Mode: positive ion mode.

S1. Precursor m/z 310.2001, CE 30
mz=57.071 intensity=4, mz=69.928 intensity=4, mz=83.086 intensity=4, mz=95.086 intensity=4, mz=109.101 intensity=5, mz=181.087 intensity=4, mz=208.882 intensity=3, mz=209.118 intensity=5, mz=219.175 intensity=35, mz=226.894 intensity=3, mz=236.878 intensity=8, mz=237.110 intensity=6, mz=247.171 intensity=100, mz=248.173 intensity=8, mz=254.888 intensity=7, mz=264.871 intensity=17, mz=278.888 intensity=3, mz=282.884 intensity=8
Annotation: Likely formula C17H24O4 ([M+NH4]+, ion C17H28NO4+). Elutes at 16.0 min.

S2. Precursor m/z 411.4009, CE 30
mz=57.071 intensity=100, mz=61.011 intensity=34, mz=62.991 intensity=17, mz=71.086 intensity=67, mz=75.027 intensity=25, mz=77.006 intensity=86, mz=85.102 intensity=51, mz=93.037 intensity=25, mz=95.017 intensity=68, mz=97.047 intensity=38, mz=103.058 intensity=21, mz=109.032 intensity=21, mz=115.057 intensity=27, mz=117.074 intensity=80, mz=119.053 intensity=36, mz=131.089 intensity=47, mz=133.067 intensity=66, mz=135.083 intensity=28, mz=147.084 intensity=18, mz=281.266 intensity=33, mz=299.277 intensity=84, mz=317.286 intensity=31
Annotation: By mass alone: 85.102 C6H13+, 71.086 C5H11+. No confident formula. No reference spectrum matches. Elutes at 16.0 min.

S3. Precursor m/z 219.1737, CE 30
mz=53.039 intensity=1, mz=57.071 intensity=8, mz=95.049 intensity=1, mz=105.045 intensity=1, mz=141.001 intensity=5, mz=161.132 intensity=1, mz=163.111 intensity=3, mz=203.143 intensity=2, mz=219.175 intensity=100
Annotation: Ion formula C15H23O+; adduct and structure open. A better scan would help confirm this. Elutes at 16.0 min.

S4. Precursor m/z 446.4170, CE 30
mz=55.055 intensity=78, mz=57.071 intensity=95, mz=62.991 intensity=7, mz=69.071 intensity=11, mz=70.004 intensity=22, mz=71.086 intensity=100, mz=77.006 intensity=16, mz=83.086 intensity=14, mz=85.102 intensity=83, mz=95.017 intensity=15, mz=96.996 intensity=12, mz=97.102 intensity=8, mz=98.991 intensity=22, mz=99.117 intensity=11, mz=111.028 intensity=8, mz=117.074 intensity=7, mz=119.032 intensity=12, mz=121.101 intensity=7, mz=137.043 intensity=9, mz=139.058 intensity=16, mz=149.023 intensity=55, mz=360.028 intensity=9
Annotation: By mass alone: 121.101 C9H13+, 99.117 C7H15+, 97.102 C7H13+, 85.102 C6H13+, 83.086 C6H11+, 71.086 C5H11+, 69.071 C5H9+. No confident formula. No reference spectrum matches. Elutes at 16.0 min.

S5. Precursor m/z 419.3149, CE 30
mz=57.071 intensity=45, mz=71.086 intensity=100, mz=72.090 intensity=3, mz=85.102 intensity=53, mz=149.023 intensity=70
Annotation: Ranked ion formulas (unconfirmed): C26H43O4+ (score 0.90, explains 60%). The first would be C26H42O4 as [M+H]+. If C26H43O4+: main product ions: 149.023 C8H5O3+, 85.102 C6H13+, 71.086 C5H11+, 57.071 C4H9+. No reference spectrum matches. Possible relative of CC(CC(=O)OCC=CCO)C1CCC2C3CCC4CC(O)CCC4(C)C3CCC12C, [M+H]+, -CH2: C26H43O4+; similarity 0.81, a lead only. Elutes at 16.0 min.

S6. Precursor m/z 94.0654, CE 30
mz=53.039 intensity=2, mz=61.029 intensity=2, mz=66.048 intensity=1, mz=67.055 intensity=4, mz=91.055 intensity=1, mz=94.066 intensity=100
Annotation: Tentative composition C6H8N+. Elutes at 16.0 min.
Annotated peaks: m/z 94.066 precursor; m/z 67.055 C5H7+ (HCN lost); m/z 53.039 C4H5+ (C2H3N lost)

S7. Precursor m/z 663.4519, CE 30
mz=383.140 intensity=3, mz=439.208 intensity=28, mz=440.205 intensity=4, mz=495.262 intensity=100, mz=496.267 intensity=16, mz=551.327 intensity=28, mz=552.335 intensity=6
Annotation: Tentative composition C42H64O4P+. The call may need more than this one scan. Elutes at 16.0 min.

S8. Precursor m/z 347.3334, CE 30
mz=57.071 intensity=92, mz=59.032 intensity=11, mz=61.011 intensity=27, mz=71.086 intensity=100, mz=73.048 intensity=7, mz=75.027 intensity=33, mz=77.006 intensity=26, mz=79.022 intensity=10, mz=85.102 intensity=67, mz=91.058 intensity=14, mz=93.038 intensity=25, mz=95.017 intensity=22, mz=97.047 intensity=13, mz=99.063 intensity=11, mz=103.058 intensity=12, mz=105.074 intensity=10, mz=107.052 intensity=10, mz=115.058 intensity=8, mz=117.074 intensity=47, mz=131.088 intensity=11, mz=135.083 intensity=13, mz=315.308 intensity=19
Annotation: Tentative composition C20H44NO3+. The selected precursor is its M+1 isotope peak. Elutes at 16.0 min.

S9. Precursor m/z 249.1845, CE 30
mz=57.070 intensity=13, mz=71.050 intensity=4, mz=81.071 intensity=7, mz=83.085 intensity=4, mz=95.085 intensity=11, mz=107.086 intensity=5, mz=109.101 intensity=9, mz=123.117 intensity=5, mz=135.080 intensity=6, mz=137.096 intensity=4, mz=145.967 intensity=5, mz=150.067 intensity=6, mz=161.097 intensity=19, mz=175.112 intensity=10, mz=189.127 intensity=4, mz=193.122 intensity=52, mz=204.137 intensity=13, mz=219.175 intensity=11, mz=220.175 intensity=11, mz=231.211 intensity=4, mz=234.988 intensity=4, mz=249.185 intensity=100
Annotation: Likely formula C16H24O2 ([M+H]+, ion C16H25O2+). Elutes at 16.0 min.
Ranked candidates for C16H24O2 [M+H]+: 3',5'-Bis(tert-butyl)-4'-hydroxyacetophenone, CC(=O)c1cc(C(C)(C)C)c(O)c(C(C)(C)C)c1, p=8%; COC=C1C=C(C(C)(C)C)C(=O)C(C(C)(C)C)=C1, p=6%; 2,6-ditert-butyl-2,6-dihydro-1-benzofuran-5-ol, CC(C)(C)C1C=C2C=C(O)C(C(C)(C)C)C=C2O1, p=3%; none of these, p=83%
Annotated peaks: m/z 249.185 precursor; m/z 219.175 C15H23O+ (CH2O lost); m/z 175.112 C12H15O+ (C4H10O lost); m/z 161.097 C11H13O+ (C5H12O lost); m/z 150.067 C9H10O2+•; m/z 137.096 C9H13O+; m/z 135.080 C9H11O+; m/z 123.117 C9H15+; m/z 109.101 C8H13+; m/z 107.086 C8H11+; m/z 95.085 C7H11+; m/z 83.085 C6H11+; m/z 81.071 C6H9+; m/z 71.050 C4H7O+; m/z 57.070 C4H9+

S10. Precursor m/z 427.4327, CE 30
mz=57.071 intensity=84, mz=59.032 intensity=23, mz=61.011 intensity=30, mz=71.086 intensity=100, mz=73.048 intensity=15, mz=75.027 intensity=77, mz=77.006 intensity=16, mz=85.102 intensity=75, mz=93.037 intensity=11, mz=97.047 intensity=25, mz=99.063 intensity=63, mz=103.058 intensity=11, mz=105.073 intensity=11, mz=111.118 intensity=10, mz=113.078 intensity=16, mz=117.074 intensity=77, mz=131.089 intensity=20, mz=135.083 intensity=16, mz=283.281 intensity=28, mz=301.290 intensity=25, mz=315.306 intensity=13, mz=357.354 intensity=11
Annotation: By mass alone: 111.118 C8H15+, 85.102 C6H13+, 71.086 C5H11+. No confident formula. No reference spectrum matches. Elutes at 16.1 min.

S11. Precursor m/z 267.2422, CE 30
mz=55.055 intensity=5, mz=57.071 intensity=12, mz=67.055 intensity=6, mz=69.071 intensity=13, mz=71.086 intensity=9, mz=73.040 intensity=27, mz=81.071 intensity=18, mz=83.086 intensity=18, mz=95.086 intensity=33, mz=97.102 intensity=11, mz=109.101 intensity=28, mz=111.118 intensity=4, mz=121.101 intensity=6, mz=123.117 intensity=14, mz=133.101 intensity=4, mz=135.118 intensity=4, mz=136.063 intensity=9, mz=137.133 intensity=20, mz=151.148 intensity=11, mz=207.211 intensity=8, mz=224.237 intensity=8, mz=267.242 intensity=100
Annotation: Precursor loses HNCO to 224.237. Ranked ion formulas (unconfirmed): C16H31N2O+ (score 0.71, explains 74%). If C16H31N2O+: fragments: 207.211 C15H27+, 151.148 C11H19+, 137.133 C10H17+, 135.118 C10H15+, 133.101 C10H13+, 123.117 C9H15+, 121.101 C9H13+, 111.118 C8H15+, 109.101 C8H13+, 97.102 C7H13+, 95.086 C7H11+, 83.086 C6H11+, 81.071 C6H9+, 73.040 C2H5N2O+, 71.086 C5H11+, 69.071 C5H9+, 67.055 C5H7+, 57.071 C4H9+, 55.055 C4H7+. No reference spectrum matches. Elutes at 16.1 min.

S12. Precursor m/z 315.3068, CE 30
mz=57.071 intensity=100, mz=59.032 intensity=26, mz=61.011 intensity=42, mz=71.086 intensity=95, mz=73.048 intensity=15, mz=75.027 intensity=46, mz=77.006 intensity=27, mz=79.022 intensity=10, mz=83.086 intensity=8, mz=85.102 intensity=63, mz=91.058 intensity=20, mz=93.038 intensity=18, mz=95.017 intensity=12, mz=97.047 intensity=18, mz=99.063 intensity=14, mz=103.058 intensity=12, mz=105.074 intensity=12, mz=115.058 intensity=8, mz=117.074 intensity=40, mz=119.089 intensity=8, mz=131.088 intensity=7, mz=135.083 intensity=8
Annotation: By mass alone: 85.102 C6H13+, 83.086 C6H11+, 71.086 C5H11+. No confident formula. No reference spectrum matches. Elutes at 16.1 min.

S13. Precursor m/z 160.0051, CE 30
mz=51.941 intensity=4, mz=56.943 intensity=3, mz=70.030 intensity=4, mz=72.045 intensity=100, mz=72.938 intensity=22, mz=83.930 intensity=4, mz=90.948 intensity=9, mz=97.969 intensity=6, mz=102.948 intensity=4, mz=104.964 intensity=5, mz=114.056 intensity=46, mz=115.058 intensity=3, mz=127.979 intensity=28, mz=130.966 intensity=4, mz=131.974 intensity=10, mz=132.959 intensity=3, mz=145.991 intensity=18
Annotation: Reads as inorganic or metal-containing ion. Elutes at 16.1 min.

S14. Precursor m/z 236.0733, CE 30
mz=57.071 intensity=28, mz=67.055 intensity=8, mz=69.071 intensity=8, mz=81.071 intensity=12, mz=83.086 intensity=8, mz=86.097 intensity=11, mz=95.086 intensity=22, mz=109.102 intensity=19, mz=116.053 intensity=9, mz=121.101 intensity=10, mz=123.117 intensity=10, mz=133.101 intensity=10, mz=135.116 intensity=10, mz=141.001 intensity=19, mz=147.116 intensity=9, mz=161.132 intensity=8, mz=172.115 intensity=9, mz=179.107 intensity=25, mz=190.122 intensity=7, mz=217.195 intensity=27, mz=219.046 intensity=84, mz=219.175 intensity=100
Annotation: Tentative composition C12H14NO2S+. Elutes at 16.1 min.

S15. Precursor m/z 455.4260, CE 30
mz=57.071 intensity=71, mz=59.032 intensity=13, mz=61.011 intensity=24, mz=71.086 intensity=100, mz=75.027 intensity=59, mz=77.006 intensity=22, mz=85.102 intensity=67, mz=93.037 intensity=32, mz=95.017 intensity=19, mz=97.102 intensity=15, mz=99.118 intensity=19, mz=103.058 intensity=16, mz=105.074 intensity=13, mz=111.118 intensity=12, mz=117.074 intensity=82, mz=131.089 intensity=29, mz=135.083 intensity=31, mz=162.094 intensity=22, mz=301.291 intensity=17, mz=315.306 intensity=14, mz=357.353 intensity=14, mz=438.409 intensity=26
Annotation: By mass alone: 111.118 C8H15+, 99.118 C7H15+, 97.102 C7H13+, 85.102 C6H13+, 71.086 C5H11+. No confident formula. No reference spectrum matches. Elutes at 16.1 min.

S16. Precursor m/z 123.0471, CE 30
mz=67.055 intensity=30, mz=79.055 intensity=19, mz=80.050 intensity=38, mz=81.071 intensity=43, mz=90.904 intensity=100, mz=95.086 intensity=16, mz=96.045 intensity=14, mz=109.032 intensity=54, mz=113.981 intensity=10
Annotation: No confident formula. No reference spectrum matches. Elutes at 16.1 min.

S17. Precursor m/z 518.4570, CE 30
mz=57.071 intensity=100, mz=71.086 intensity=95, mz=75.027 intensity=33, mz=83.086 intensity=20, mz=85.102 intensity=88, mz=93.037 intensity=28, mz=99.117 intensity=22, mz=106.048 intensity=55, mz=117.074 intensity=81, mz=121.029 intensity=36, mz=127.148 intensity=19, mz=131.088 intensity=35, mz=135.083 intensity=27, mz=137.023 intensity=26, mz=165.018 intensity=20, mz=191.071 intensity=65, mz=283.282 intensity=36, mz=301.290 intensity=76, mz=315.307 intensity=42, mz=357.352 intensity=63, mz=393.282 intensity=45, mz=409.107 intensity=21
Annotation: By mass alone: 127.148 C9H19+, 99.117 C7H15+, 85.102 C6H13+, 83.086 C6H11+. No confident formula. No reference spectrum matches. Elutes at 16.1 min.

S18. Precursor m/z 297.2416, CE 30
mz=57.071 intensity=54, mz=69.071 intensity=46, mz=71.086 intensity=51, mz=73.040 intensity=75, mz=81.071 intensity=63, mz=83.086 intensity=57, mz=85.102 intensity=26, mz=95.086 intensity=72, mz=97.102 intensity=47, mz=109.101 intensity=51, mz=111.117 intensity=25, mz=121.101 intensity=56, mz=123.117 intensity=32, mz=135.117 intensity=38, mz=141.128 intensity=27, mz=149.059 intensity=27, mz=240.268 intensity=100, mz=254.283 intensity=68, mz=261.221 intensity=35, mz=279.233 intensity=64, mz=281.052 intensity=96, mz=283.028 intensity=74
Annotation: Ion formula C18H33O3+; adduct and structure open. Elutes at 16.1 min.
Annotated peaks: m/z 279.233 C18H31O2+ (H2O lost); m/z 261.221 C18H29O+ (2 H2O lost); m/z 141.128 C9H17O+; m/z 135.117 C10H15+; m/z 123.117 C9H15+; m/z 121.101 C9H13+; m/z 111.117 C8H15+; m/z 109.101 C8H13+; m/z 97.102 C7H13+; m/z 95.086 C7H11+; m/z 85.102 C6H13+; m/z 83.086 C6H11+; m/z 81.071 C6H9+; m/z 71.086 C5H11+; m/z 69.071 C5H9+; m/z 57.071 C4H9+

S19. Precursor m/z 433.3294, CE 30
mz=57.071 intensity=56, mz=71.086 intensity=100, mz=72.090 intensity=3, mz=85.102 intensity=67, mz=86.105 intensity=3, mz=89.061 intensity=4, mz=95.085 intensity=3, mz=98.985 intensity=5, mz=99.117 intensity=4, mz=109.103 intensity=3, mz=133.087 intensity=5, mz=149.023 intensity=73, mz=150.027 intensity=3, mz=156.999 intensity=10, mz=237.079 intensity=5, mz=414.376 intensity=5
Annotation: Likely formula C27H44O4 ([M+H]+, ion C27H45O4+). Class: Benzene and substituted derivatives. Elutes at 16.1 min.
Ranked candidates for C27H44O4 [M+H]+: CC(C)CCCCCCCOC(=O)c1ccccc1C(=O)OCCCCCCC(C)C, p=14%; 2-O-decyl 1-O-nonyl benzene-1,2-dicarboxylate, CCCCCCCCCCOC(=O)c1ccccc1C(=O)OCCCCCCCCC, p=9%; none of these, p=77%
Annotated peaks: m/z 149.023 C8H5O3+; m/z 99.117 C7H15+; m/z 85.102 C6H13+; m/z 71.086 C5H11+; m/z 57.071 C4H9+

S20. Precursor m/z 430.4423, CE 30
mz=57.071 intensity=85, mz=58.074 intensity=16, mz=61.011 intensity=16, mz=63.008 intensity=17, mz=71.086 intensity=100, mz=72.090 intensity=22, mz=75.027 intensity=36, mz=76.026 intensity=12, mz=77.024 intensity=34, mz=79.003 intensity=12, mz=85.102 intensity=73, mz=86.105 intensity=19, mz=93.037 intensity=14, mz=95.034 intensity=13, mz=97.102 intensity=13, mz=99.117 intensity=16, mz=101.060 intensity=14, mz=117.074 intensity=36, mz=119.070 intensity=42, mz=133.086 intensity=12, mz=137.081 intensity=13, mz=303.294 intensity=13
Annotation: By mass alone: 133.086 C6H13O3+, 119.070 C5H11O3+, 101.060 C5H9O2+, 99.117 C7H15+, 97.102 C7H13+, 85.102 C6H13+, 77.024 C2H5O3+, 71.086 C5H11+. No confident formula. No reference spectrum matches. Elutes at 16.1 min.

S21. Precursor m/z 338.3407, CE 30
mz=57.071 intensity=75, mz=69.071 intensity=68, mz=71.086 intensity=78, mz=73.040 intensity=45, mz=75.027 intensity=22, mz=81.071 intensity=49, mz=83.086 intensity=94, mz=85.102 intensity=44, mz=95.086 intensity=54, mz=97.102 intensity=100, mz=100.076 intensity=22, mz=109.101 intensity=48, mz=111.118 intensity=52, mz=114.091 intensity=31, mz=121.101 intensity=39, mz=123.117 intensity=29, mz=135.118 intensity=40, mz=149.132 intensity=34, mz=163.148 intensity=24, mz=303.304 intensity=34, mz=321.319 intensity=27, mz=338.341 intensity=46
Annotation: Probably FA 22:1 amide, C22H43NO, as [M+H]+. Elutes at 16.1 min.
Annotated peaks: m/z 338.341 precursor; m/z 163.148 C12H19+; m/z 135.118 C10H15+; m/z 123.117 C9H15+; m/z 121.101 C9H13+; m/z 114.091 C6H12NO+; m/z 111.118 C8H15+; m/z 109.101 C8H13+; m/z 100.076 C5H10NO+; m/z 97.102 C7H13+; m/z 95.086 C7H11+; m/z 85.102 C6H13+; m/z 83.086 C6H11+; m/z 81.071 C6H9+; m/z 71.086 C5H11+; m/z 69.071 C5H9+; m/z 57.071 C4H9+

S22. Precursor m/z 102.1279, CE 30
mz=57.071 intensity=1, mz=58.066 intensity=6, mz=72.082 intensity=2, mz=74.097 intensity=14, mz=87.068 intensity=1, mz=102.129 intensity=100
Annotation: [M+H]+ of C6H15N, probably Triethylamine, CCN(CC)CC. Class: Organonitrogen compounds. Elutes at 16.1 min.
Ranked candidates for C6H15N [M+H]+: Triethylamine, CCN(CC)CC, p=78%; none of these, p=22%
Annotated peaks: m/z 102.129 precursor; m/z 74.097 C4H12N+ (C2H4 lost); m/z 72.082 C4H10N+ (C2H6 lost); m/z 58.066 C3H8N+ (C3H8 lost); m/z 57.071 C4H9+ (C2H7N lost)

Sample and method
Sample origin: Homo sapiens
MS platform: Agilent 6545 QTOF
This injection: material: breast cancer cells; genotype: KDM2B knockdown (shKDM2B); strain: MDA-MB-231; extract: 80% methanol; chromatography: Reversed phase; Agilent InfityLab Poroshell 120 SB-C18 (100 x 2.1mm, 2.7um)
Data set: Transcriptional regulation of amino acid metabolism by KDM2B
